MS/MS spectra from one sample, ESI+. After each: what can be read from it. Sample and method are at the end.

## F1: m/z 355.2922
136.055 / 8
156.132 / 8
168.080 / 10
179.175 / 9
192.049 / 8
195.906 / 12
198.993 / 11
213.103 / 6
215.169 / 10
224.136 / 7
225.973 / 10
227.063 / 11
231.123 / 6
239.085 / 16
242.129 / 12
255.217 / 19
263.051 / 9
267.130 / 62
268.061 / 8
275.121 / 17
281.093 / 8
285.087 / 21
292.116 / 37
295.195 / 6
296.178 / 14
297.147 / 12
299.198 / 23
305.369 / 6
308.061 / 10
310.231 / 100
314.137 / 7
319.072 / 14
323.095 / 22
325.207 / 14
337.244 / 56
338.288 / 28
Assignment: Tentative composition C20H39N2O3+. This scan alone may not settle the call. RT = 419 s

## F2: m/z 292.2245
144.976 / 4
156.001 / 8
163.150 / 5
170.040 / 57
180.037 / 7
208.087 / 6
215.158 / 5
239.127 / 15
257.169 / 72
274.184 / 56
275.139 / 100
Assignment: Tentative composition C18H30NO2+. This scan alone may not settle the call. Some main peaks are unassigned, so the spectrum may be mixed. RT = 378 s

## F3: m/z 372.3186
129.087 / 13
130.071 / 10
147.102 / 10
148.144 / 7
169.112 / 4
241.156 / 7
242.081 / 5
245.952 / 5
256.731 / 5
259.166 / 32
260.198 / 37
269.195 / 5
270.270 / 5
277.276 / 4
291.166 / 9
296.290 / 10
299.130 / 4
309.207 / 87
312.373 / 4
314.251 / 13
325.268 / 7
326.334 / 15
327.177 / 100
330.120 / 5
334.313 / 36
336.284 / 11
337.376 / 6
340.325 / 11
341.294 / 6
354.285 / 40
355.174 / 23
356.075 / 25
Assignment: Low-mass fragments fit 148.144 C6H18N3O+, 147.102 C7H15O3+. RT = 425 s

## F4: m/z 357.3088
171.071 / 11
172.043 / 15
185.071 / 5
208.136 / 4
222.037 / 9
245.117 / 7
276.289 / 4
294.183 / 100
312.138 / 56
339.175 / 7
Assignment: Tentative composition C20H41N2O3+. This scan alone may not settle the call. Some main peaks are unassigned, so the spectrum may be mixed. RT = 413 s

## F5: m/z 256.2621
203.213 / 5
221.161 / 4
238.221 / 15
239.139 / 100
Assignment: Tentative composition C16H34NO+. Some main peaks are unassigned, so the spectrum may be mixed. RT = 518 s

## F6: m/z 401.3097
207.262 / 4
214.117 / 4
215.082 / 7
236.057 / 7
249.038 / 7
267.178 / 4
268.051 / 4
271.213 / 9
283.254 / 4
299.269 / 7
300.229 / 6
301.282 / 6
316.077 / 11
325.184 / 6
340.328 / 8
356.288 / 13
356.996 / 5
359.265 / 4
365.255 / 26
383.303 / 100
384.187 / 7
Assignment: Candidate ion formulas, none certain: C20H41N4O4+ (37% of fragment height). Top candidate: [M+H]+ of C20H40N4O4. If C20H41N4O4+: fragments: 383.303 C20H39N4O3+, 359.265 C17H35N4O4+, 299.269 C17H35N2O2+, 271.213 C13H27N4O2+. RT = 547 s

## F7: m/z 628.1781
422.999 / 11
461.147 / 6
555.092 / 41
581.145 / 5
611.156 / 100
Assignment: Mass differences fit NH3 to 611.156. Candidate ion formulas, none certain: C34H30NO11+ (96% of fragment height). Top candidate: [M+NH4]+ of C34H26O11. If C34H30NO11+: fragment formulas: 611.156 C34H27O11+, 581.145 C33H25O10+, 555.092 C30H19O11+. RT = 488 s

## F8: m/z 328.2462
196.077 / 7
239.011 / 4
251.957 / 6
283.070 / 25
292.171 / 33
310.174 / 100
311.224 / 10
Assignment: Tentative composition C18H34NO4+. Some main peaks are unassigned, so the spectrum may be mixed. RT = 321 s

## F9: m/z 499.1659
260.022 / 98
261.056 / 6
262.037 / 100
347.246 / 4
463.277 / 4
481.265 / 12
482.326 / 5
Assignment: Unassigned. RT = 394 s

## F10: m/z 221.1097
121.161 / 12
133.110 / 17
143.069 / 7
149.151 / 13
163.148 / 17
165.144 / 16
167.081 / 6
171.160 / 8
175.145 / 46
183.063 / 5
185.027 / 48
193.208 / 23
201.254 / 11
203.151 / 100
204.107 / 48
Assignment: No annotation. RT = 330 s

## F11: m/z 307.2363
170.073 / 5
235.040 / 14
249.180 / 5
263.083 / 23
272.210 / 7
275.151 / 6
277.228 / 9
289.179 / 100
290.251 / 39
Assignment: Tentative composition C18H31N2O2+. Some main peaks are unassigned, so the spectrum may be mixed. RT = 401 s

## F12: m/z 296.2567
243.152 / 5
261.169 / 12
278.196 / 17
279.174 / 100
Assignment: Composition C18H34NO2+; not identified further. This scan alone may not settle the call. Some main peaks are unassigned, so the spectrum may be mixed. RT = 550 s

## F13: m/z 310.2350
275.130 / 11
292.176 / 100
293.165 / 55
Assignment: Composition C18H32NO3+; not identified further. This scan alone may not settle the call. Some main peaks are unassigned, so the spectrum may be mixed. RT = 484 s

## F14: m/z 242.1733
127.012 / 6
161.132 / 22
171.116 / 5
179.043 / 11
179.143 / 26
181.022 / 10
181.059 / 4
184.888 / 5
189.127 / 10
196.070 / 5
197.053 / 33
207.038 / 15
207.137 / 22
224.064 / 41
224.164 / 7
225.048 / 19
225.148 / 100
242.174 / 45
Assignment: Mass differences fit NH3 to 225.148, H2O + NH3 to 207.137. RT = 300 s

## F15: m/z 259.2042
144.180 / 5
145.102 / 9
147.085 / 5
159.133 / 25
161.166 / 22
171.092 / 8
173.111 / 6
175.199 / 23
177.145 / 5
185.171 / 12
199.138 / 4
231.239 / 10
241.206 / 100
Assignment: Composition C18H27O+; not identified further. This scan alone may not settle the call. Some main peaks are unassigned, so the spectrum may be mixed. RT = 516 s

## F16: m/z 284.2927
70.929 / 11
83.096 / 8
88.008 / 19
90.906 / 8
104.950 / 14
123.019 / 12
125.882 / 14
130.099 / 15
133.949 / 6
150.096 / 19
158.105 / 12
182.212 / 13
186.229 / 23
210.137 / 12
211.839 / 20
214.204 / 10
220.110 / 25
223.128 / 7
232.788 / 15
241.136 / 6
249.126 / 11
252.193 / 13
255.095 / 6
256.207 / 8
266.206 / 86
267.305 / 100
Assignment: Tentative composition C18H38NO+. RT = 503 s

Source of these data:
Species: Mus musculus
Instrument: LTQ Orbitrap Velos
Study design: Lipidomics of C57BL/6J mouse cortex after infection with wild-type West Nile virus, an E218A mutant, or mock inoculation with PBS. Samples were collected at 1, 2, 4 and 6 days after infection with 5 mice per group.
Strain: C57BL/6J
Time: 1 days
Method: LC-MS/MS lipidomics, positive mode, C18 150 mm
Material: brain cortex
Extract: MPLEx chloroform/methanol, lipid phase
Treatment: wild-type West Nile virus
Study: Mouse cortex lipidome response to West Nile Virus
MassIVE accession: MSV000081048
